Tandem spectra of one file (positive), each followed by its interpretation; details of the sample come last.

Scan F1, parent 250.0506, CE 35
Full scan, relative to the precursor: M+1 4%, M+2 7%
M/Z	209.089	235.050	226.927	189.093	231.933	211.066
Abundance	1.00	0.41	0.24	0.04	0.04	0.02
Likely inorganic or metal-containing ion. This scan alone may not settle the call. Elutes at 6.2 min.

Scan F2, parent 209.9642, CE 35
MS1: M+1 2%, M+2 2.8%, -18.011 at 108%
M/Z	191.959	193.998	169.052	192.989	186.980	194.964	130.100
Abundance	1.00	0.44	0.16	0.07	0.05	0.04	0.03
Likely inorganic or metal-containing ion. This scan alone may not settle the call. Elutes at 6.2 min.

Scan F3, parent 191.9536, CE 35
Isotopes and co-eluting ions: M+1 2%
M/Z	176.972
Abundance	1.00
Likely inorganic or metal-containing ion. Elutes at 6.3 min.

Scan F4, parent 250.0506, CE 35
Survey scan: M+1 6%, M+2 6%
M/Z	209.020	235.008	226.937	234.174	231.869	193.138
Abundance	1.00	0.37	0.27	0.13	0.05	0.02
Likely inorganic or metal-containing ion. This scan alone may not settle the call. Elutes at 6.3 min.

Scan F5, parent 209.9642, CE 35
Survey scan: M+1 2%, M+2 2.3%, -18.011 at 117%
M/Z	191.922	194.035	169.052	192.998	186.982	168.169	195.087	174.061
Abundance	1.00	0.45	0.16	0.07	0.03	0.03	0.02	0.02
Likely inorganic or metal-containing ion. This scan alone may not settle the call. Elutes at 6.3 min.

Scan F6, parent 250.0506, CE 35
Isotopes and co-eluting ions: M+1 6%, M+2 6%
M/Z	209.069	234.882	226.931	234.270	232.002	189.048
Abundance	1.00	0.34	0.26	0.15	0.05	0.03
Likely inorganic or metal-containing ion. This scan alone may not settle the call. Elutes at 6.3 min.

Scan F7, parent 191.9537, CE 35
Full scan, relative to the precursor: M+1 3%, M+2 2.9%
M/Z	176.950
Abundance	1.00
Likely inorganic or metal-containing ion. Elutes at 6.3 min.

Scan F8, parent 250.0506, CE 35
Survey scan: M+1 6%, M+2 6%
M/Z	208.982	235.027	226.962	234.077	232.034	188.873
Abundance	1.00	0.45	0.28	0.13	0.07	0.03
Likely inorganic or metal-containing ion. This scan alone may not settle the call. Elutes at 6.4 min.

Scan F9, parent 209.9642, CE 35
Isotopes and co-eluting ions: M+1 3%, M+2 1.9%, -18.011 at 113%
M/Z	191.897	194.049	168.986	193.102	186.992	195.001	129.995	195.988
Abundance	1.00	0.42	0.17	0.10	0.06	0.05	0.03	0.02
Likely inorganic or metal-containing ion. This scan alone may not settle the call. Elutes at 6.4 min.

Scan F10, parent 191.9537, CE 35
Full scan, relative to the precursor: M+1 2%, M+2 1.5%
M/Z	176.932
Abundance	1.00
Likely inorganic or metal-containing ion. Elutes at 6.4 min.

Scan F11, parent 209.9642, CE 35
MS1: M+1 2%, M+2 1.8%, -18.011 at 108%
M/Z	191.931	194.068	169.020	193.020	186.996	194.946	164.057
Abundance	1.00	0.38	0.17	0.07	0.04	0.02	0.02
Likely inorganic or metal-containing ion. This scan alone may not settle the call. Elutes at 6.4 min.

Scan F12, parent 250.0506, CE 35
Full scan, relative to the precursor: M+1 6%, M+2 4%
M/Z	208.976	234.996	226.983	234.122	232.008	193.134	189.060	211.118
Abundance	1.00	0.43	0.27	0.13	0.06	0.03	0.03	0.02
Likely inorganic or metal-containing ion. This scan alone may not settle the call. Elutes at 6.5 min.

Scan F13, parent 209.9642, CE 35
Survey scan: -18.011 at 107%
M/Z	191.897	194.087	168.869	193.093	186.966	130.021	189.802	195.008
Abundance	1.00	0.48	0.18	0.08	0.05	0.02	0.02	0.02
Likely inorganic or metal-containing ion. This scan alone may not settle the call. Elutes at 6.5 min.

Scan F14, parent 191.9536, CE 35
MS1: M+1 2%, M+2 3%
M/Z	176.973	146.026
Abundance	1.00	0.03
Likely inorganic or metal-containing ion. Elutes at 6.5 min.

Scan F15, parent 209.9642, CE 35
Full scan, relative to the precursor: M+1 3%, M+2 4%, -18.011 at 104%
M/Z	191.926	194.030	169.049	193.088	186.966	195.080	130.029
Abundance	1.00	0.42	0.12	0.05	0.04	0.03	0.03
Likely inorganic or metal-containing ion. This scan alone may not settle the call. Elutes at 6.5 min.

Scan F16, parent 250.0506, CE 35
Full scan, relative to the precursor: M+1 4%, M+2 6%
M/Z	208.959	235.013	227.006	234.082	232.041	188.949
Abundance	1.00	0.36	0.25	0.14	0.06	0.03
Likely inorganic or metal-containing ion. This scan alone may not settle the call. Elutes at 6.5 min.

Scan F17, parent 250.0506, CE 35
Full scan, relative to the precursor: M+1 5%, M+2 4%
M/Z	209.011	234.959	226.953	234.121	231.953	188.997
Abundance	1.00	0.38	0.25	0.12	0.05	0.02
Likely inorganic or metal-containing ion. This scan alone may not settle the call. Elutes at 6.6 min.

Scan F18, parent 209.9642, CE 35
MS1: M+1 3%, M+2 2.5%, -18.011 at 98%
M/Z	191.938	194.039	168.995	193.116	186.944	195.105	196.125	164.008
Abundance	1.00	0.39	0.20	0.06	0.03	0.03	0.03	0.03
Likely inorganic or metal-containing ion. This scan alone may not settle the call. Elutes at 6.6 min.

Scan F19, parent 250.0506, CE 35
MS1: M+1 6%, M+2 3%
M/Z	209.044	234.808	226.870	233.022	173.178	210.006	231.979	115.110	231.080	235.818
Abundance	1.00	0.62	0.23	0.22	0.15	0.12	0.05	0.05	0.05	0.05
Likely inorganic or metal-containing ion. This scan alone may not settle the call. Elutes at 6.6 min.

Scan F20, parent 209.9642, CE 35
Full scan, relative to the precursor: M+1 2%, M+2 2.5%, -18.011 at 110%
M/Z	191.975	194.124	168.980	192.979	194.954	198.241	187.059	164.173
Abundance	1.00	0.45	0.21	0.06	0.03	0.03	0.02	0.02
Likely inorganic or metal-containing ion. Elutes at 6.6 min.

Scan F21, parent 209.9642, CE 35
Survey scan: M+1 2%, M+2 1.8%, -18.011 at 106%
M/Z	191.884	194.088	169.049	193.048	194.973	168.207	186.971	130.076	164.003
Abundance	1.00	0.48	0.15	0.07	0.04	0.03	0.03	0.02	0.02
Likely inorganic or metal-containing ion. This scan alone may not settle the call. Elutes at 6.7 min.

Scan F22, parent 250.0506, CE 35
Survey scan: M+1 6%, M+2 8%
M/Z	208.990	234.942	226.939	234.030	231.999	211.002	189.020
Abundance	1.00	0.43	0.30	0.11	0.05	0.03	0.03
Likely inorganic or metal-containing ion. This scan alone may not settle the call. Elutes at 6.7 min.

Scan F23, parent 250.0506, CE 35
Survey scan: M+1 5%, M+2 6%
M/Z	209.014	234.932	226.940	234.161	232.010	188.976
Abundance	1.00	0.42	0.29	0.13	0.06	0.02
Likely inorganic or metal-containing ion. This scan alone may not settle the call. Elutes at 6.7 min.

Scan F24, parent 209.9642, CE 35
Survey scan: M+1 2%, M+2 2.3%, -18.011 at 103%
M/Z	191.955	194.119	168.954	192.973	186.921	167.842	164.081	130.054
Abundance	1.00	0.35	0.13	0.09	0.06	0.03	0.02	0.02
Likely inorganic or metal-containing ion. This scan alone may not settle the call. Elutes at 6.7 min.

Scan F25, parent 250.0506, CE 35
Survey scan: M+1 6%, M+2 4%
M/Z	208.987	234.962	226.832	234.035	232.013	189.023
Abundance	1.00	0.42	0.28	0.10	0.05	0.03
Likely inorganic or metal-containing ion. Elutes at 6.7 min.

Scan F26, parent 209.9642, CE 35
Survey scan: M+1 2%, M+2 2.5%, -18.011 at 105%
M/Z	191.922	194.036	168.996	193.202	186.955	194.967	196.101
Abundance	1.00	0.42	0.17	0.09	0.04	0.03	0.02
Likely inorganic or metal-containing ion. This scan alone may not settle the call. Elutes at 6.7 min.

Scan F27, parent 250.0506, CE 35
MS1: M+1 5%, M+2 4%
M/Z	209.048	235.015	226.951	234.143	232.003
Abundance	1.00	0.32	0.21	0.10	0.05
Likely inorganic or metal-containing ion. This scan alone may not settle the call. Elutes at 6.8 min.

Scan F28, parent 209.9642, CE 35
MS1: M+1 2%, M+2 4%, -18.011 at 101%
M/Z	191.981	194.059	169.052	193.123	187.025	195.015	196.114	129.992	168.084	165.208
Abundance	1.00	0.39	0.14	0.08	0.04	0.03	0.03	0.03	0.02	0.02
Likely inorganic or metal-containing ion. Elutes at 6.8 min.

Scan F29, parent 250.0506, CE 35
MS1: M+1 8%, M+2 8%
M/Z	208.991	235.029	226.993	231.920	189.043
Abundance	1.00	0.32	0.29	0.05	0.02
Likely inorganic or metal-containing ion. This scan alone may not settle the call. Elutes at 6.8 min.

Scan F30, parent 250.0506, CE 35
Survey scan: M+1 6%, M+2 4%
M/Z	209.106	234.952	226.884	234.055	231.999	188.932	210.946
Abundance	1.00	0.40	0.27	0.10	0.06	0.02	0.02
Likely inorganic or metal-containing ion. This scan alone may not settle the call. Elutes at 6.9 min.

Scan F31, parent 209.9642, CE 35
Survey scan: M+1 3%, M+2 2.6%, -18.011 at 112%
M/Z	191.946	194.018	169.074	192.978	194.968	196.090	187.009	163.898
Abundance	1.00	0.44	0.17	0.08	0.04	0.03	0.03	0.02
Likely inorganic or metal-containing ion. This scan alone may not settle the call. Elutes at 6.9 min.

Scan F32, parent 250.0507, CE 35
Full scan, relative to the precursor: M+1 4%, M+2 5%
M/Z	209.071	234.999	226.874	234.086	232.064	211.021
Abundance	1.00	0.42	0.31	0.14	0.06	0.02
Likely inorganic or metal-containing ion. This scan alone may not settle the call. Elutes at 6.9 min.

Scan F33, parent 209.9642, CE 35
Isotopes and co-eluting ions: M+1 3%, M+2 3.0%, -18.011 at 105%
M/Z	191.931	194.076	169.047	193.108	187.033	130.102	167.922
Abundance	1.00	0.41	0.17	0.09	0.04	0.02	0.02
Likely inorganic or metal-containing ion. This scan alone may not settle the call. Elutes at 6.9 min.

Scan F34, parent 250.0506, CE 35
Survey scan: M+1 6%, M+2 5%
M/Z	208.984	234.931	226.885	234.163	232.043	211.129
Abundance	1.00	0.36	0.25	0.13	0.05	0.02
Likely inorganic or metal-containing ion. Elutes at 6.9 min.

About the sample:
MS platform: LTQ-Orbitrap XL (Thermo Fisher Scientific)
Sample: blank injection
Data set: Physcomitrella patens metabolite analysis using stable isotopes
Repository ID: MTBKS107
